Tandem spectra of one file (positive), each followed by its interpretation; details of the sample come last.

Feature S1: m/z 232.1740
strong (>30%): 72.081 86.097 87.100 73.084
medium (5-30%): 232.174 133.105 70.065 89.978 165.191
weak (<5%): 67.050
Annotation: Tentatively ValylIsoleucine, CCC(C)C(NC(=O)C(N)C(C)C)C(=O)O or a related isomer (C11H22N2O3, [M+H]+). Likely class: Carboxylic acids and derivatives. The selected precursor is its M+1 isotope peak. RT = 53 s

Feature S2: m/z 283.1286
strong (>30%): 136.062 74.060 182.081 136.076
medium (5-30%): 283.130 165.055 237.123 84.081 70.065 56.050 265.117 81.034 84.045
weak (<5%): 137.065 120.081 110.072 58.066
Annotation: Composition C13H19N2O5+; not identified further. Likely class: Carboxylic acids and derivatives. A better scan would help confirm this. RT = 27 s.
Assigned peaks: 283.130 = C13H19N2O5+ precursor; 265.117 = C13H17N2O4+ (loss of H2O); 237.123 = C12H17N2O3+ (loss of CH2O2); 182.081 = C9H12NO3+; 165.055 = C9H9O3+; 136.076 = C8H10NO+; 84.081 = C5H10N+; 84.045 = C4H6NO+; 81.034 = C5H5O+; 74.060 = C3H8NO+; 70.065 = C4H8N+; 56.050 = C3H6N+

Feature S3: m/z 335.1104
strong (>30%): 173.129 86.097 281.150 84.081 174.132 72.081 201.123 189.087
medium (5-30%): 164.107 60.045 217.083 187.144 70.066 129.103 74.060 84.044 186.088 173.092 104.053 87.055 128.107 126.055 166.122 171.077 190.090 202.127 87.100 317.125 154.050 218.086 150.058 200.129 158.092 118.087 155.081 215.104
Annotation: Small ions: 173.129 C8H17N2O2+, 173.092 C7H13N2O3+, 164.107 C10H14NO+, 158.092 C6H12N3O2+, 154.050 C7H8NO3+, 129.103 C6H13N2O+, 128.107 C7H14NO+, 126.055 C6H8NO2+, 118.087 C5H12NO2+, 87.055 C3H7N2O+, 86.097 C5H12N+, 84.081 C5H10N+, 84.044 C4H6NO+, 74.060 C3H8NO+, 72.081 C4H10N+, 70.066 C4H8N+, 60.045 C2H6NO+. RT = 26 s

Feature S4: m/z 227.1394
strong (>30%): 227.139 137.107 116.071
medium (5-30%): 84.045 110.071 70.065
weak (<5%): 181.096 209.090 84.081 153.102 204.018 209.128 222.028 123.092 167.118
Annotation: Tentative composition C11H19N2O3+. The call may need more than this one scan. RT = 18 s.
Assigned peaks: 227.139 = C11H19N2O3+ precursor; 209.128 = C11H17N2O2+ (loss of H2O); 153.102 = C8H13N2O+ (loss of C3H6O2); 137.107 = C8H13N2+ (loss of C3H6O3); 116.071 = C5H10NO2+; 84.081 = C5H10N+; 84.045 = C4H6NO+; 70.065 = C4H8N+

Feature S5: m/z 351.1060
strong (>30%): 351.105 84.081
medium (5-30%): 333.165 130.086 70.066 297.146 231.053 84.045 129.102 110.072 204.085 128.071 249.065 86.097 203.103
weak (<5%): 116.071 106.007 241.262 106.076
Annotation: Small ions: 130.086 C6H12NO2+, 129.102 C6H13N2O+, 128.071 C6H10NO2+, 116.071 C5H10NO2+, 86.097 C5H12N+, 84.081 C5H10N+, 84.045 C4H6NO+, 70.066 C4H8N+. RT = 19 s

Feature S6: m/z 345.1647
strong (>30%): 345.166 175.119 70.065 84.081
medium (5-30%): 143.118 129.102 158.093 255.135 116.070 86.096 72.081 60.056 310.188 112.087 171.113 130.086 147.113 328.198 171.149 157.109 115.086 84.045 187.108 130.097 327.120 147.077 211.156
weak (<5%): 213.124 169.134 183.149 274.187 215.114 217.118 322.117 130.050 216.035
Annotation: Small ions: 171.149 C9H19N2O+, 169.134 C9H17N2O+, 147.113 C6H15N2O2+, 147.077 C5H11N2O3+, 143.118 C7H15N2O+, 130.097 C5H12N3O+, 130.086 C6H12NO2+, 130.050 C5H8NO3+, 129.102 C6H13N2O+, 116.070 C5H10NO2+, 115.086 C5H11N2O+, 112.087 C5H10N3+, 86.096 C5H12N+, 84.081 C5H10N+, 84.045 C4H6NO+, 72.081 C4H10N+, 70.065 C4H8N+. RT = 21 s

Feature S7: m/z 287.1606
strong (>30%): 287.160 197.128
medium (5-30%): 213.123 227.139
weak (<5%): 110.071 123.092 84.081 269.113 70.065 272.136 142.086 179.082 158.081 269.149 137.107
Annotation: Tentative composition C13H23N2O5+. The call may need more than this one scan. RT = 17 s.
Assigned peaks: 287.160 = C13H23N2O5+ precursor; 227.139 = C11H19N2O3+ (loss of C2H4O2); 213.123 = C10H17N2O3+ (loss of C3H6O2); 197.128 = C10H17N2O2+ (loss of C3H6O3); 142.086 = C7H12NO2+; 123.092 = C7H11N2+; 84.081 = C5H10N+; 70.065 = C4H8N+

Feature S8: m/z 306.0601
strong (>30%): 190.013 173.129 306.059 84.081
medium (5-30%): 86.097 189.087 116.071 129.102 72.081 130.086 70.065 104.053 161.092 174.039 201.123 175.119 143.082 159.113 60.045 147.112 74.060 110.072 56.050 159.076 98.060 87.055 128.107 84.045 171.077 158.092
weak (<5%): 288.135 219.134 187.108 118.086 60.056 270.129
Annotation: Small ions: 161.092 C6H13N2O3+, 159.076 C6H11N2O3+, 158.092 C6H12N3O2+, 143.082 C6H11N2O2+, 129.102 C6H13N2O+, 116.071 C5H10NO2+, 98.060 C5H8NO+, 87.055 C3H7N2O+, 86.097 C5H12N+, 84.081 C5H10N+, 84.045 C4H6NO+, 74.060 C3H8NO+, 72.081 C4H10N+, 70.065 C4H8N+, 60.045 C2H6NO+, 56.050 C3H6N+. RT = 24 s

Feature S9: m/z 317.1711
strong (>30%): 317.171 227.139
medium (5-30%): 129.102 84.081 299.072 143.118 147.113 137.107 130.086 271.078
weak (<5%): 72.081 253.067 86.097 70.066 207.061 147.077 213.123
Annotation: Tentative composition C14H25N2O6+. RT = 18 s.
Assigned peaks: 317.171 = C14H25N2O6+ precursor; 227.139 = C11H19N2O3+ (loss of C3H6O3); 207.061 = C6H11N2O6+; 147.113 = C6H15N2O2+; 143.118 = C7H15N2O+; 137.107 = C8H13N2+; 130.086 = C6H12NO2+; 129.102 = C6H13N2O+; 86.097 = C5H12N+; 84.081 = C5H10N+; 72.081 = C4H10N+; 70.066 = C4H8N+

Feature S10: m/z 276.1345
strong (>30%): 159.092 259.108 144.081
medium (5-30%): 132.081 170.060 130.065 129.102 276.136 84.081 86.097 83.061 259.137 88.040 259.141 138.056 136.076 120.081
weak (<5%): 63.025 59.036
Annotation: [M+H]+ of C14H17N3O3; probably tryptophylalanine, CC(NC(=O)C(N)Cc1c[nH]c2ccccc12)C(=O)O or a near isomer. Likely class: Carboxylic acids and derivatives. RT = 58 s.
Possible structures for C14H17N3O3 [M+H]+ (probability): tryptophylalanine, CC(NC(=O)C(N)Cc1c[nH]c2ccccc12)C(=O)O: 73%; something else: 27%
Assigned peaks: 276.136 = C14H18N3O3+ precursor; 259.108 = C14H15N2O3+ (loss of NH3); 170.060 = C11H8NO+; 159.092 = C10H11N2+; 144.081 = C10H10N+; 138.056 = C7H8NO2+; 136.076 = C8H10NO+; 132.081 = C9H10N+; 130.065 = C9H8N+; 129.102 = C6H13N2O+; 120.081 = C8H10N+; 88.040 = C3H6NO2+; 86.097 = C5H12N+; 84.081 = C5H10N+; 83.061 = C4H7N2+

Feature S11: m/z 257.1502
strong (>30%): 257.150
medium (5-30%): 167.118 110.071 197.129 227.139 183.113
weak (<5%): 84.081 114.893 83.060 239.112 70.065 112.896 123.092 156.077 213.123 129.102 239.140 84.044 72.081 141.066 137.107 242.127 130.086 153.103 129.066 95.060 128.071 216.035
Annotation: Losses from the precursor: CH2O to 227.139, C2H4O2 to 197.129. Small ions: 167.118 C9H15N2O+, 123.092 C7H11N2+, 110.071 C5H8N3+, 84.081 C5H10N+, 83.060 C4H7N2+, 70.065 C4H8N+. RT = 16 s

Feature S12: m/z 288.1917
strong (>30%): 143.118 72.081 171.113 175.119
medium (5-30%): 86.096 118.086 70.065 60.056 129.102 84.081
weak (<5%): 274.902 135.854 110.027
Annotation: Tentatively Ala-Val-Val, CC(N)C(=O)NC(C(=O)NC(C(=O)O)C(C)C)C(C)C or a related isomer (C13H25N3O4, [M+H]+). Likely class: Polypeptides. RT = 47 s.
Possible structures for C13H25N3O4 [M+H]+ (probability): Ala-Val-Val, CC(N)C(=O)NC(C(=O)NC(C(=O)O)C(C)C)C(C)C: 68%; something else: 32%
Assigned peaks: 171.113 = C8H15N2O2+; 143.118 = C7H15N2O+; 129.102 = C6H13N2O+; 118.086 = C5H12NO2+; 86.096 = C5H12N+; 84.081 = C5H10N+; 72.081 = C4H10N+; 70.065 = C4H8N+

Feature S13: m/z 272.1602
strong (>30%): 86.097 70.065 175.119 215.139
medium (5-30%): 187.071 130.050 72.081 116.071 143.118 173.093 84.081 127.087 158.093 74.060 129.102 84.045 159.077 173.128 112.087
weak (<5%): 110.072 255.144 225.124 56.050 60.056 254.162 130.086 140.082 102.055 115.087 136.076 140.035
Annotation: Losses from the precursor: C5H7NO3 to 143.118. Small ions: 159.077 C6H11N2O3+, 143.118 C7H15N2O+, 130.050 C5H8NO3+, 129.102 C6H13N2O+, 127.087 C6H11N2O+, 116.071 C5H10NO2+, 112.087 C5H10N3+, 86.097 C5H12N+, 84.081 C5H10N+, 84.045 C4H6NO+, 74.060 C3H8NO+, 72.081 C4H10N+, 70.065 C4H8N+. RT = 32 s

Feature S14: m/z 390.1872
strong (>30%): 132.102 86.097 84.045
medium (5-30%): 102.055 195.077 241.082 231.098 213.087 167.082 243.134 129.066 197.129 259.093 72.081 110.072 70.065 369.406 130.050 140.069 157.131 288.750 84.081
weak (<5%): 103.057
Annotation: Tentatively Glu-Glu-Leu, CC(C)CC(NC(=O)C(CCC(=O)O)NC(=O)C(N)CCC(=O)O)C(=O)O or a related isomer (C16H27N3O8, [M+H]+). Likely class: Polypeptides. RT = 55 s.
Possible structures for C16H27N3O8 [M+H]+ (probability): Glu-Glu-Leu, CC(C)CC(NC(=O)C(CCC(=O)O)NC(=O)C(N)CCC(=O)O)C(=O)O: 34%; Glu-Glu-Ile, CCC(C)C(NC(=O)C(CCC(=O)O)NC(=O)C(N)CCC(=O)O)C(=O)O: 10%; something else: 56%
Assigned peaks: 259.093 = C10H15N2O6+; 243.134 = C11H19N2O4+; 241.082 = C10H13N2O5+; 231.098 = C9H15N2O5+; 213.087 = C9H13N2O4+; 197.129 = C10H17N2O2+; 195.077 = C9H11N2O3+; 167.082 = C8H11N2O2+; 132.102 = C6H14NO2+; 130.050 = C5H8NO3+; 129.066 = C5H9N2O2+; 110.072 = C5H8N3+; 102.055 = C4H8NO2+; 86.097 = C5H12N+; 84.081 = C5H10N+; 84.045 = C4H6NO+; 72.081 = C4H10N+; 70.065 = C4H8N+

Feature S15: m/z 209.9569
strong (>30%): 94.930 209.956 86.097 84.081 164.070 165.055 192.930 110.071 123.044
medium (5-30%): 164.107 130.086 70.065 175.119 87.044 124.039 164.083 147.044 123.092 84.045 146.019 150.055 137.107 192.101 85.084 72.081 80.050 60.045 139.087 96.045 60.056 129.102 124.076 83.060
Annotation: Losses from the precursor: NH3 to 192.930. RT = 16 s

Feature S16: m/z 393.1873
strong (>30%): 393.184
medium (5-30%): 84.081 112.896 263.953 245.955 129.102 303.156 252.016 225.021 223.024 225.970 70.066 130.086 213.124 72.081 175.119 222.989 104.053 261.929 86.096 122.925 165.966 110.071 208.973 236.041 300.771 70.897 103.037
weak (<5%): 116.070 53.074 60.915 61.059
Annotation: Losses from the precursor: C6H12O6 to 213.124. Small ions: 129.102 C6H13N2O+, 116.070 C5H10NO2+, 110.071 C5H8N3+, 86.096 C5H12N+, 84.081 C5H10N+, 72.081 C4H10N+, 70.066 C4H8N+. RT = 17 s

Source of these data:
Source: Homo sapiens
Acquired on: Q Exactive
Sample: time: 14 days before diet; material: feces; treatment: Rox diet; clinical group: rheumatoid arthritis
Project: Pilot Data - Human Rheumatoid arthritis
